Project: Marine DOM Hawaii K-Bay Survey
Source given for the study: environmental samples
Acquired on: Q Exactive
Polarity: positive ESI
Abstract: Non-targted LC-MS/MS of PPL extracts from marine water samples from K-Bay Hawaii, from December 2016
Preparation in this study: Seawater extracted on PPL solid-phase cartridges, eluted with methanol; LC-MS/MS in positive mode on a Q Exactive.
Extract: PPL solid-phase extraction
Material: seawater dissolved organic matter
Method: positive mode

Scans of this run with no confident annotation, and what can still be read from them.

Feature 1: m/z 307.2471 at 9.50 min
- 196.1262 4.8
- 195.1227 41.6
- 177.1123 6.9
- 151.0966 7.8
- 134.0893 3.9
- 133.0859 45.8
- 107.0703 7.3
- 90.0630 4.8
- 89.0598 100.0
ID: Likely CCCCCCCCOCCOCCOCCOCCO (C16H34O5, [M+H]+). Class: Organooxygen compounds.
Peak assignments: 89.0598 C4H9O2+ (piece *CCOCCO); 107.0703 C4H11O3+ (piece *OCCOCCO); 133.0859 C6H13O3+ (piece *CCOCCOCCO); 151.0966 C6H15O4+ (piece *OCCOCCOCCO); 177.1123 C8H17O4+ (piece *CCOCCOCCOCCO); 195.1227 C8H19O5+ (piece *OCCOCCOCCOCCO)
Chance of each structure for C16H34O5 [M+H]+: CCCCCCCCOCCOCCOCCOCCO: 0.80; not listed: 0.20

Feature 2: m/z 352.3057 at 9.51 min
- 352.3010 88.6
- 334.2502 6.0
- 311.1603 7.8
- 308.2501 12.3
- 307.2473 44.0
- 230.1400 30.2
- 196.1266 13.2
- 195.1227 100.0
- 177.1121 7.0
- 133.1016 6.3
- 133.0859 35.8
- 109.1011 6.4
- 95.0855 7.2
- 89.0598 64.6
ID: Losses from the precursor: C2H7N to 307.2473. Low-mass fragments fit 133.1016 C10H13+, 109.1011 C8H13+, 95.0855 C7H11+, 89.0598 C4H9O2+.

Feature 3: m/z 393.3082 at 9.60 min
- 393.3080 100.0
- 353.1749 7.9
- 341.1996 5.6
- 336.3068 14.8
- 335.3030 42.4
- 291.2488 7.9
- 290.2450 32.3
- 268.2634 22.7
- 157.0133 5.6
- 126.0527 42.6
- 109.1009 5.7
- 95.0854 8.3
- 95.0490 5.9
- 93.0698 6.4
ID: [M+Na]+ of C21H42N2O3; a weak lead is Myristamidopropyl betaine, CCCCCCCCCCCCCC(=O)NCCC[N+](C)(C)CC(=O)[O-] or something close to it. This scan alone may not settle the call.
Peak assignments: 93.0698 C7H9+; 95.0490 C6H7O+; 95.0854 C7H11+; 109.1009 C8H13+; 126.0527 C4H9NNaO2+; 268.2634 C17H34NO+ (loss of C4H8NNaO2); 290.2450 C17H33NNaO+ (loss of C4H9NO2); 335.3030 C19H40N2NaO+ (loss of C2H2O2); 393.3080 C21H42N2NaO3+ precursor
Chance of each structure for C21H42N2O3 [M+Na]+: Myristamidopropyl betaine, CCCCCCCCCCCCCC(=O)NCCC[N+](C)(C)CC(=O)[O-]: 0.62; not listed: 0.38

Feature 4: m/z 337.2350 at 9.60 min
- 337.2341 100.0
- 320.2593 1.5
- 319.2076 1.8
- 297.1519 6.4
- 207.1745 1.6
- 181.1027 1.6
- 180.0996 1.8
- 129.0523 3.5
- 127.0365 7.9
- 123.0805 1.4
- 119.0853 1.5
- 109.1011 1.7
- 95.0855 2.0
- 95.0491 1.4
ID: Tentative composition C18H34NaO4+. This scan alone may not settle the call.
Peak assignments: 95.0491 C6H7O+; 95.0855 C7H11+; 109.1011 C8H13+; 119.0853 C9H11+; 123.0805 C8H11O+; 127.0365 C4H8NaO3+; 129.0523 C4H10NaO3+; 207.1745 C14H23O+ (loss of C4H11NaO3); 337.2341 C18H34NaO4+ precursor

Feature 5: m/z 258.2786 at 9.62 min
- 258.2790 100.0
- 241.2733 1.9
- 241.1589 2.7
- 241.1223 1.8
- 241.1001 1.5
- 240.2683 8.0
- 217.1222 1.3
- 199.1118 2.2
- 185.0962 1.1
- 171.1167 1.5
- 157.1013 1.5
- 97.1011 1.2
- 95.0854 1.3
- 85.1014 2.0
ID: Tentative composition C16H36NO+.

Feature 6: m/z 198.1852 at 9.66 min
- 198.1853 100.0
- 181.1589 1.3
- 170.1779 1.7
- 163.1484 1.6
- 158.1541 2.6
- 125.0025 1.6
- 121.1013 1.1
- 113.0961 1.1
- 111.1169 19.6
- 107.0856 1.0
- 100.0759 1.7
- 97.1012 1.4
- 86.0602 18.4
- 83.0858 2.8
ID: C12H24NO+; most likely C12H23NO as [M+H]+. No structure assigned.
Peak assignments: 83.0858 C6H11+ (loss of C6H13NO); 86.0602 C4H8NO+ (loss of C8H16); 97.1012 C7H13+ (loss of C5H11NO); 100.0759 C5H10NO+ (loss of C7H14); 107.0856 C8H11+ (loss of C4H13NO); 111.1169 C8H15+ (loss of C4H9NO); 113.0961 C7H13O+ (loss of C5H11N); 121.1013 C9H13+ (loss of C3H11NO); 158.1541 C9H20NO+ (loss of C3H4); 163.1484 C12H19+ (loss of H2O + NH3); 181.1589 C12H21O+ (loss of NH3); 198.1853 C12H24NO+ precursor

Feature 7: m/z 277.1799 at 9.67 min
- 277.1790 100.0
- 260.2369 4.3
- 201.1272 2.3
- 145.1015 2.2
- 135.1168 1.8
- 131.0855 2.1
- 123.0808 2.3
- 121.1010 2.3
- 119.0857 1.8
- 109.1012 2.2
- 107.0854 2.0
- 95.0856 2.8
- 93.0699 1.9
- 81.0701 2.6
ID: The ion is C17H25O3+.
Peak assignments: 81.0701 C6H9+ (loss of C11H16O3); 93.0699 C7H9+ (loss of C10H16O3); 95.0856 C7H11+ (loss of C10H14O3); 107.0854 C8H11+ (loss of C9H14O3); 109.1012 C8H13+ (loss of C9H12O3); 119.0857 C9H11+ (loss of C8H14O3); 121.1010 C9H13+ (loss of C8H12O3); 123.0808 C8H11O+ (loss of C9H14O2); 131.0855 C10H11+ (loss of C7H14O3); 135.1168 C10H15+ (loss of C7H10O3); 145.1015 C11H13+ (loss of C6H12O3); 201.1272 C14H17O+ (loss of C3H8O2); 277.1790 C17H25O3+ precursor

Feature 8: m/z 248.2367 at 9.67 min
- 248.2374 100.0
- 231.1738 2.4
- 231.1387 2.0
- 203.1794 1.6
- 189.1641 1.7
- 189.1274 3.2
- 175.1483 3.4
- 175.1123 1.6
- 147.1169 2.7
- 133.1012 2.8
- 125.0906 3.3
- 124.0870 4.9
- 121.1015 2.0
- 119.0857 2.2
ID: The ion is C17H30N+. This scan alone may not settle the call.

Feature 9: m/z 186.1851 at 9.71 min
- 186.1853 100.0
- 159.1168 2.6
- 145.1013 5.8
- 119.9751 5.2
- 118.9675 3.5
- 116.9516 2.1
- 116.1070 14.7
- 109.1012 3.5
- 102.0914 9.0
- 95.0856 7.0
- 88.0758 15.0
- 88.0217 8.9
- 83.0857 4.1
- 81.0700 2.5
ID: C11H24NO+; most likely C11H23NO as [M+H]+. No structure assigned.
Peak assignments: 81.0700 C6H9+ (loss of C5H15NO); 83.0857 C6H11+ (loss of C5H13NO); 88.0758 C4H10NO+ (loss of C7H14); 95.0856 C7H11+ (loss of C4H13NO); 102.0914 C5H12NO+ (loss of C6H12); 109.1012 C8H13+ (loss of C3H11NO); 116.1070 C6H14NO+ (loss of C5H10); 186.1853 C11H24NO+ precursor

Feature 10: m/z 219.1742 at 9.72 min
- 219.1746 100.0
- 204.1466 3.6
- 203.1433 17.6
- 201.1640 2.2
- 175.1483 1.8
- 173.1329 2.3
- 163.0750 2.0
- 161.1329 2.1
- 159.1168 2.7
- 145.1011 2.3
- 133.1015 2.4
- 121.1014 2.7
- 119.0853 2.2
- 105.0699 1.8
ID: The ion is C15H23O+. This scan alone may not settle the call.
Peak assignments: 105.0699 C8H9+ (loss of C7H14O); 119.0853 C9H11+ (loss of C6H12O); 121.1014 C9H13+ (loss of C6H10O); 133.1015 C10H13+ (loss of C5H10O); 145.1011 C11H13+ (loss of C4H10O); 159.1168 C12H15+ (loss of C3H8O); 161.1329 C12H17+ (loss of C3H6O); 173.1329 C13H17+ (loss of C2H6O); 175.1483 C13H19+ (loss of C2H4O); 201.1640 C15H21+ (loss of H2O); 203.1433 C14H19O+ (loss of CH4); 219.1746 C15H23O+ precursor

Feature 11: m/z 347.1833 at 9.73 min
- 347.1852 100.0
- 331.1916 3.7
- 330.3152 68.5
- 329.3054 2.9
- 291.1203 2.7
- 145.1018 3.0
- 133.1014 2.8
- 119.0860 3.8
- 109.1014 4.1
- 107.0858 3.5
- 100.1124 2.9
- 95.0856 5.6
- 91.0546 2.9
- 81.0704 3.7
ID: Low-mass fragments fit 119.0860 C9H11+, 109.1014 C8H13+, 107.0858 C8H11+, 95.0856 C7H11+, 81.0704 C6H9+.

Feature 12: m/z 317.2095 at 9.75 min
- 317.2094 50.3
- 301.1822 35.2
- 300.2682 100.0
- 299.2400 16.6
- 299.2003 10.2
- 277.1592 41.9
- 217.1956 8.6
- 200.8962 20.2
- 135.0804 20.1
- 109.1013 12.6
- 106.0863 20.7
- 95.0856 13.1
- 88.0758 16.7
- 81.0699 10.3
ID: Tentative composition C20H29O3+. This scan alone may not settle the call.

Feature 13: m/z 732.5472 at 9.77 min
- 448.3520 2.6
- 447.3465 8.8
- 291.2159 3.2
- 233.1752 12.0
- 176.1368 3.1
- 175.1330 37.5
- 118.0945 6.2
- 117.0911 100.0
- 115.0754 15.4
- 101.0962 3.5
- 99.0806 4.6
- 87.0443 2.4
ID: [M+NH4]+ of C36H74O13; best candidate, uncertain: PPG (12), CC(O)COC(C)COC(C)COC(C)COC(C)COC(C)COC(C)COC(C)COC(C)COC(C)COC(C)COC(C)CO. Class: Organooxygen compounds.
Peak assignments: 99.0806 C6H11O+; 115.0754 C6H11O2+; 117.0911 C6H13O2+; 175.1330 C9H19O3+; 233.1752 C12H25O4+
Chance of each structure for C36H74O13 [M+NH4]+: PPG (12), CC(O)COC(C)COC(C)COC(C)COC(C)COC(C)COC(C)COC(C)COC(C)COC(C)COC(C)COC(C)CO: 0.68; OCCCOCCCOCCCOCCCOCCCOCCCOCCCOCCCOCCCOCCCOCCCOCCCO: 0.05; not listed: 0.27

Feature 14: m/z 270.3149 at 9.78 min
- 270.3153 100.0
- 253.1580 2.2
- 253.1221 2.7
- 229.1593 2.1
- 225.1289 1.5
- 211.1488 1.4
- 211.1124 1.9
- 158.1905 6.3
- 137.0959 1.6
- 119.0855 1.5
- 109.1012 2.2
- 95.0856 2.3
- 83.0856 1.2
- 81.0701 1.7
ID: Tentative composition C18H40N+.

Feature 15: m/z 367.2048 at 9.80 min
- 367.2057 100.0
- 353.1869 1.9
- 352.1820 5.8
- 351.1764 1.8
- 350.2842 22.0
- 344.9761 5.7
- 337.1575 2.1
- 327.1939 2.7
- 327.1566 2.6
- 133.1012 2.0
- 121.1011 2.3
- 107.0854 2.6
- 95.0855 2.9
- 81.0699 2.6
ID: Low-mass fragments fit 133.1012 C10H13+, 121.1011 C9H13+, 107.0854 C8H11+, 95.0855 C7H11+, 81.0699 C6H9+.

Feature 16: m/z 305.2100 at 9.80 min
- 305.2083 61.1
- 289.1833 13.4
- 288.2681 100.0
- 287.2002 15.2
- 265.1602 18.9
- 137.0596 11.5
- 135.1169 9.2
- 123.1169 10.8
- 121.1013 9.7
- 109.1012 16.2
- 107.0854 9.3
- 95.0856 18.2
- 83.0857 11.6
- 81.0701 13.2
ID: Losses from the precursor: H2O to 287.2002. Low-mass fragments fit 135.1169 C10H15+, 123.1169 C9H15+, 121.1013 C9H13+, 109.1012 C8H13+, 107.0854 C8H11+, 95.0856 C7H11+, 83.0857 C6H11+, 81.0701 C6H9+.

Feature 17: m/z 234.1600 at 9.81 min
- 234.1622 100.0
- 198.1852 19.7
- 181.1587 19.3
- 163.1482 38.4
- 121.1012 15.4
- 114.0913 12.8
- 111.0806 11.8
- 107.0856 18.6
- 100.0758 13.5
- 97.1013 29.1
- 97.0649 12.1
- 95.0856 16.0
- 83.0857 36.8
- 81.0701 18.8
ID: Tentative composition C12H25ClNO+.
Peak assignments: 81.0701 C6H9+ (loss of C6H16ClNO); 83.0857 C6H11+ (loss of C6H14ClNO); 95.0856 C7H11+ (loss of C5H14ClNO); 97.0649 C6H9O+ (loss of C6H16ClN); 97.1013 C7H13+ (loss of C5H12ClNO); 100.0758 C5H10NO+ (loss of C7H15Cl); 107.0856 C8H11+ (loss of C4H14ClNO); 111.0806 C7H11O+ (loss of C5H14ClN); 114.0913 C6H12NO+ (loss of C6H13Cl); 121.1012 C9H13+ (loss of C3H12ClNO); 198.1852 C12H24NO+ (loss of HCl); 234.1622 C12H25ClNO+ precursor

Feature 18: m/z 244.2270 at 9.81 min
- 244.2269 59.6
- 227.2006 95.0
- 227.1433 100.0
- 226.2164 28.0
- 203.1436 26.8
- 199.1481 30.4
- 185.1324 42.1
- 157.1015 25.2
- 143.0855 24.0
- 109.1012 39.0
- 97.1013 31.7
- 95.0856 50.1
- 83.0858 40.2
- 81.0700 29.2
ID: Tentative composition C14H30NO2+.

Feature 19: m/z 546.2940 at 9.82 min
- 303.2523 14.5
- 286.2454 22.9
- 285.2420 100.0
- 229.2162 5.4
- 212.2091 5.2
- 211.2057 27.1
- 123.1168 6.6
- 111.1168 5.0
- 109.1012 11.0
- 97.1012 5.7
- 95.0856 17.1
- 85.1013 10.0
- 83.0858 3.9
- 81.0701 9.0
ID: A weak lead: SQMG 14:0, C23H44O11S, [M+NH4]+.
Peak assignments: 81.0701 C6H9+; 85.1013 C6H13+; 95.0856 C7H11+; 97.1012 C7H13+; 109.1012 C8H13+; 111.1168 C8H15+; 123.1168 C9H15+; 211.2057 C14H27O+; 229.2162 C14H29O2+; 285.2420 C17H33O3+; 303.2523 C17H35O4+

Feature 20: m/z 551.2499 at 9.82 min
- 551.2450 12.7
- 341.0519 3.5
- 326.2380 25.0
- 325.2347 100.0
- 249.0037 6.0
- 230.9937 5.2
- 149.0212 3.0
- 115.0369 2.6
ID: Likely the lipid SQMG 14:0 (C23H44O11S, [M+Na]+).
Peak assignments: 325.2347 C17H34NaO4+; 551.2450 C23H44NaO11S+ precursor

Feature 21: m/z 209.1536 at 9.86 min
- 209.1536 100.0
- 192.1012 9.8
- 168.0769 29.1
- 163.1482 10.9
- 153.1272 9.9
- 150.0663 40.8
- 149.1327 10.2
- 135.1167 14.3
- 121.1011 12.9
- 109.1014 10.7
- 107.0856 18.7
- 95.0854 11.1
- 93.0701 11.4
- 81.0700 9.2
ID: The ion is C13H21O2+.
Peak assignments: 81.0700 C6H9+ (loss of C7H12O2); 93.0701 C7H9+ (loss of C6H12O2); 95.0854 C7H11+ (loss of C6H10O2); 107.0856 C8H11+ (loss of C5H10O2); 109.1014 C8H13+ (loss of C5H8O2); 121.1011 C9H13+ (loss of C4H8O2); 135.1167 C10H15+ (loss of C3H6O2); 149.1327 C11H17+ (loss of C2H4O2); 153.1272 C10H17O+ (loss of C3H4O); 163.1482 C12H19+ (loss of CH2O2); 209.1536 C13H21O2+ precursor

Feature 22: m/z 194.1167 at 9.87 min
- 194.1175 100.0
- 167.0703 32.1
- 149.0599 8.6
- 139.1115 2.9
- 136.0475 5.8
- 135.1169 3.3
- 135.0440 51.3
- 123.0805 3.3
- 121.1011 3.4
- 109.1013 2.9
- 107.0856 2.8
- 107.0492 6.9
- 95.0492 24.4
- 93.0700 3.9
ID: Tentative composition C11H16NO2+.
Peak assignments: 93.0700 C7H9+ (loss of C4H7NO2); 95.0492 C6H7O+ (loss of C5H9NO); 107.0492 C7H7O+ (loss of C4H9NO); 107.0856 C8H11+ (loss of C3H5NO2); 109.1013 C8H13+ (loss of C3H3NO2); 121.1011 C9H13+ (loss of C2H3NO2); 123.0805 C8H11O+ (loss of C3H5NO); 135.0440 C8H7O2+ (loss of C3H9N); 135.1169 C10H15+ (loss of CHNO2); 139.1115 C9H15O+ (loss of C2HNO); 149.0599 C9H9O2+ (loss of C2H7N); 194.1175 C11H16NO2+ precursor

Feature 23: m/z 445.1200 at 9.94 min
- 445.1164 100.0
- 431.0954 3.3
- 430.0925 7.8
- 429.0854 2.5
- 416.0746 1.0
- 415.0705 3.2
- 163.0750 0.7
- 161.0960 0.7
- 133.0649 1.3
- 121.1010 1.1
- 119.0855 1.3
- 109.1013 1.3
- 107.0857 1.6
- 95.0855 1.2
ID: Low-mass fragments fit 121.1010 C9H13+, 119.0855 C9H11+, 109.1013 C8H13+, 107.0857 C8H11+, 95.0855 C7H11+.

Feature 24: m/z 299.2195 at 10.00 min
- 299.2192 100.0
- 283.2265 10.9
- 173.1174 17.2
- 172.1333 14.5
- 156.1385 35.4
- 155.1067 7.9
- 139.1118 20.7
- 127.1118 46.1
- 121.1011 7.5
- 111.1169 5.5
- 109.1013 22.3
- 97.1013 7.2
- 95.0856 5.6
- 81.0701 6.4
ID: [M+Na]+ of C15H32O4; best candidate, uncertain: 2-[2-(2-nonoxyethoxy)ethoxy]ethanol, CCCCCCCCCOCCOCCOCCO. Class: Organooxygen compounds. This ion alone may not settle the call.
Peak assignments: 81.0701 C6H9+; 95.0856 C7H11+; 97.1013 C7H13+; 109.1013 C8H13+ (loss of C7H19NaO4); 111.1169 C8H15+ (loss of C7H17NaO4); 121.1011 C9H13+ (loss of C6H19NaO4); 127.1118 C8H15O+ (loss of C7H17NaO3); 139.1118 C9H15O+ (loss of C6H17NaO3); 155.1067 C9H15O2+ (loss of C6H17NaO2); 173.1174 C9H17O3+ (loss of C6H15NaO); 299.2192 C15H32NaO4+ precursor

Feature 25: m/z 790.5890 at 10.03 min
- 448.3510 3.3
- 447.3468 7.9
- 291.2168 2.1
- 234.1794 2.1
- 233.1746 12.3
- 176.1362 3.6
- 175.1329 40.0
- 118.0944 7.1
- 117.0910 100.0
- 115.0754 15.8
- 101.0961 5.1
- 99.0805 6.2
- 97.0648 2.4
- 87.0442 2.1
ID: Likely CC(O)COC(C)COC(C)COC(C)COC(C)COC(C)COC(C)COC(C)COC(C)COC(C)COC(C)COC(C)COC(C)CO (C39H80O14, [M+NH4]+). Class: Organooxygen compounds.
Peak assignments: 99.0805 C6H11O+; 101.0961 C6H13O+; 115.0754 C6H11O2+; 117.0910 C6H13O2+; 175.1329 C9H19O3+; 233.1746 C12H25O4+
Chance of each structure for C39H80O14 [M+NH4]+: CC(O)COC(C)COC(C)COC(C)COC(C)COC(C)COC(C)COC(C)COC(C)COC(C)COC(C)COC(C)COC(C)CO: 0.76; not listed: 0.24

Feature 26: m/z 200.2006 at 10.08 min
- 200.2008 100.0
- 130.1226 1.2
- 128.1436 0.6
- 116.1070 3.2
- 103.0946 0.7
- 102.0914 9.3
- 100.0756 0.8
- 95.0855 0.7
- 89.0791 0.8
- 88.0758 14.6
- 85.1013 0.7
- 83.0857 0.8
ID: Likely Dodecanamide, CCCCCCCCCCCC(N)=O or a close isomer (C12H25NO, [M+H]+). Class: Fatty Acyls.
Peak assignments: 83.0857 C6H11+ (loss of C6H15NO); 85.1013 C6H13+ (loss of C6H13NO); 88.0758 C4H10NO+ (loss of C8H16); 95.0855 C7H11+ (loss of C5H15NO); 100.0756 C5H10NO+ (loss of C7H16); 102.0914 C5H12NO+ (loss of C7H14); 116.1070 C6H14NO+ (loss of C6H12); 128.1436 C8H18N+ (loss of C4H8O); 130.1226 C7H16NO+ (loss of C5H10); 200.2008 C12H26NO+ precursor
Chance of each structure for C12H25NO [M+H]+: Dodecanamide, CCCCCCCCCCCC(N)=O: 0.82; not listed: 0.18

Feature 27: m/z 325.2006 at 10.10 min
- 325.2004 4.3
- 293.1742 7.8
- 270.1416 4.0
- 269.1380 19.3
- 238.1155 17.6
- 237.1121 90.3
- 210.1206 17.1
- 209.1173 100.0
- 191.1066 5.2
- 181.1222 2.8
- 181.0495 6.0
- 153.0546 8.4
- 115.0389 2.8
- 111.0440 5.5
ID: C18H29O5+; most likely C18H28O5 as [M+H]+. No structure assigned.
Peak assignments: 111.0440 C6H7O2+; 153.0546 C8H9O3+ (loss of C10H20O2); 181.0495 C9H9O4+ (loss of C9H20O); 191.1066 C12H15O2+ (loss of C6H14O3); 209.1173 C12H17O3+ (loss of C6H12O2); 237.1121 C13H17O4+ (loss of C5H12O); 269.1380 C14H21O5+ (loss of C4H8); 293.1742 C17H25O4+ (loss of CH4O); 325.2004 C18H29O5+ precursor

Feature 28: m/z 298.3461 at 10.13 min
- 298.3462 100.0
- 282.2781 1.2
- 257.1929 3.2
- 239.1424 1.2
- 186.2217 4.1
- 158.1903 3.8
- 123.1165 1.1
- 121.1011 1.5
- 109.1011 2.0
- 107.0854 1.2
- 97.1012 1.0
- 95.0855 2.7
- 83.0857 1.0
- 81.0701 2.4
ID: Tentative composition C20H44N+.

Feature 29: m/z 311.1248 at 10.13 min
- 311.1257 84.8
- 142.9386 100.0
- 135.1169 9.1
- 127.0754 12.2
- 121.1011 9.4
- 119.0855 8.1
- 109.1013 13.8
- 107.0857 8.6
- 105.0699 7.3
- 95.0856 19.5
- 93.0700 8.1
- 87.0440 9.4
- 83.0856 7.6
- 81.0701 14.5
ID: Low-mass fragments fit 135.1169 C10H15+, 121.1011 C9H13+, 119.0855 C9H11+, 109.1013 C8H13+, 107.0857 C8H11+, 105.0699 C8H9+, 95.0856 C7H11+, 93.0700 C7H9+, 87.0440 C4H7O2+, 83.0856 C6H11+, 81.0701 C6H9+.
